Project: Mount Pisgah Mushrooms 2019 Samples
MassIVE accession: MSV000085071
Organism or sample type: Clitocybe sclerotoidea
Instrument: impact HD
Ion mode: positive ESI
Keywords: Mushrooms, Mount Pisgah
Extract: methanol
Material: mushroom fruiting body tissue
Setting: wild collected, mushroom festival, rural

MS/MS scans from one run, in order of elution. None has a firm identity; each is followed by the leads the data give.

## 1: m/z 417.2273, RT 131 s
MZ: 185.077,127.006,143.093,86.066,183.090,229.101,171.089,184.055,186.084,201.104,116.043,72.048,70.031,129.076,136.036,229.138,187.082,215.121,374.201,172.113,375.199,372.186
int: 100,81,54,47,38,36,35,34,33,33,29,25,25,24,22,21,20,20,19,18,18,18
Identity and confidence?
By mass alone: 172.113 C12H14N+. No confident formula. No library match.

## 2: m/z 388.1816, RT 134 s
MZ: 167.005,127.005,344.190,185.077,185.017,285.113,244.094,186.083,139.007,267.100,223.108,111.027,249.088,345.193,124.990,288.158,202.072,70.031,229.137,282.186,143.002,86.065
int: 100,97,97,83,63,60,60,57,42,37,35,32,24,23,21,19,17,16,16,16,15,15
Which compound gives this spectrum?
Neutral losses: CO2 to 344.190. No confident formula. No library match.

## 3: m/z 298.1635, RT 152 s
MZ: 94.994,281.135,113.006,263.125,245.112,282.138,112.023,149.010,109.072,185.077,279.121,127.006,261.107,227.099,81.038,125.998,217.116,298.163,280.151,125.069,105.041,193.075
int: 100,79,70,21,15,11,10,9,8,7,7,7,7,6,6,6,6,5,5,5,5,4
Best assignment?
Neutral losses: NH3 to 281.135, H2O + NH3 to 263.125. No confident formula. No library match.

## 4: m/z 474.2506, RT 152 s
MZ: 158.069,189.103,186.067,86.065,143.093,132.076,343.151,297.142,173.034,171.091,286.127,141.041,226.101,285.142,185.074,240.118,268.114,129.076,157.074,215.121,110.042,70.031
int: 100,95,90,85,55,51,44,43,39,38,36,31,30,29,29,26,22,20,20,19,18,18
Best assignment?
By mass alone: 171.091 C11H11N2+. No confident formula. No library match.

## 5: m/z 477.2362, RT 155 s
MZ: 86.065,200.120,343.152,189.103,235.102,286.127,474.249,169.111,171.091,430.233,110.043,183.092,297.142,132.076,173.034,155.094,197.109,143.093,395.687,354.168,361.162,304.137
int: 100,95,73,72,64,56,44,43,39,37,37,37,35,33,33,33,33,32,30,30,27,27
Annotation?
By mass alone: 171.091 C11H11N2+, 143.093 C5H11N4O+. No confident formula. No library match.

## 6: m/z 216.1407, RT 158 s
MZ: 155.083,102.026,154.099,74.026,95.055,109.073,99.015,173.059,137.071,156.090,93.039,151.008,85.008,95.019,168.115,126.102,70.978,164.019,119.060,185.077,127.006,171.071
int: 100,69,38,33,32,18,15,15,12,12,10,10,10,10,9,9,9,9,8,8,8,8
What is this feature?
No confident formula. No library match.

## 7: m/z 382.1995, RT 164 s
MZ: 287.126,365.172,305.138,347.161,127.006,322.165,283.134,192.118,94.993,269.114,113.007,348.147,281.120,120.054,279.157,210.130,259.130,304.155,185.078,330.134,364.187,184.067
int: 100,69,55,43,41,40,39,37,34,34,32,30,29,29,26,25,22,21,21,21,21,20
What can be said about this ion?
Neutral losses: NH3 to 365.172, H2O to 364.187, H2O + NH3 to 347.161. No confident formula. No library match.

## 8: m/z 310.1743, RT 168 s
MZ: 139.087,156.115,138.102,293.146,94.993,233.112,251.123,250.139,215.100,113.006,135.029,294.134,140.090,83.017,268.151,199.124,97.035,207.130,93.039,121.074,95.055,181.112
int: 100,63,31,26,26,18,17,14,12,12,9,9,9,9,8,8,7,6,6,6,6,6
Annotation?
Neutral losses: NH3 to 293.146. By mass alone: 138.102 C7H12N3+. Formula candidates: C13H25N3NaO4+ (score 0.13, explains 55%). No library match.

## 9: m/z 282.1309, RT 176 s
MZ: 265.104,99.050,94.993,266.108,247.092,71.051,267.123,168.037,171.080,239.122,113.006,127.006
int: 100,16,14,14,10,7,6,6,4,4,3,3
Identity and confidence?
Neutral losses: NH3 to 265.104, H2O + NH3 to 247.092. Formula candidates: C15H18F2NO2+ (score 0.10, explains 46%). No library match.

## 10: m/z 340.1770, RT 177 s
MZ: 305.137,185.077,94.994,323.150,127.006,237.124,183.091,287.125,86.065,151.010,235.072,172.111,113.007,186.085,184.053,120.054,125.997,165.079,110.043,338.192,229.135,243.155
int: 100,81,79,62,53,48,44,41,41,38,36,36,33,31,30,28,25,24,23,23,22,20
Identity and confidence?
Tentative composition C17H26NO6+. Some main peaks are unassigned, so the spectrum may be mixed.

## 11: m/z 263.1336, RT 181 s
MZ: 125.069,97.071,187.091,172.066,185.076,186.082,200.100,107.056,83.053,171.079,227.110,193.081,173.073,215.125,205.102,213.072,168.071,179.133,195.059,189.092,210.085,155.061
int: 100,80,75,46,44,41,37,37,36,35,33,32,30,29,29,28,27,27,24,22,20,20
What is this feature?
No confident formula. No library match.

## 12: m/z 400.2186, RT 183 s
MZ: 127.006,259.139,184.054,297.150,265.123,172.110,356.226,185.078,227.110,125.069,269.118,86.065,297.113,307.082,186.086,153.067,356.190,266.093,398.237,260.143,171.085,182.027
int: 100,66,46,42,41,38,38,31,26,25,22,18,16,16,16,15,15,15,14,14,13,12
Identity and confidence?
No confident formula. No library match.

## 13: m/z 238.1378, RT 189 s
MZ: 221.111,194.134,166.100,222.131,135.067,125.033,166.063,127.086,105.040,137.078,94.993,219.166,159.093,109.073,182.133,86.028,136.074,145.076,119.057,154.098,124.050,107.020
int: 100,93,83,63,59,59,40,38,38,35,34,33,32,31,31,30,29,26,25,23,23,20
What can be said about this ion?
Neutral losses: NH3 to 221.111. No confident formula. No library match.

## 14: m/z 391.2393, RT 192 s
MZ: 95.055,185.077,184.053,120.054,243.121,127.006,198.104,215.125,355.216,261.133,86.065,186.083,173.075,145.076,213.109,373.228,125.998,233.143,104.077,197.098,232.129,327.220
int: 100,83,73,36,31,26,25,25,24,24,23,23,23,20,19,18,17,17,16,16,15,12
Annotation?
Neutral losses: H2O to 373.228. By mass alone: 145.076 C9H9N2+. No confident formula. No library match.

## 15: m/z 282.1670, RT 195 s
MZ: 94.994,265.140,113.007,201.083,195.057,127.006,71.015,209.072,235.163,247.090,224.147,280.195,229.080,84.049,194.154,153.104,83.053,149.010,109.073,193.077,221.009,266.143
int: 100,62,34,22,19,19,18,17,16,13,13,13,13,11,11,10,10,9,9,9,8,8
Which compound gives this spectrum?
Neutral losses: NH3 to 265.140. No confident formula. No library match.
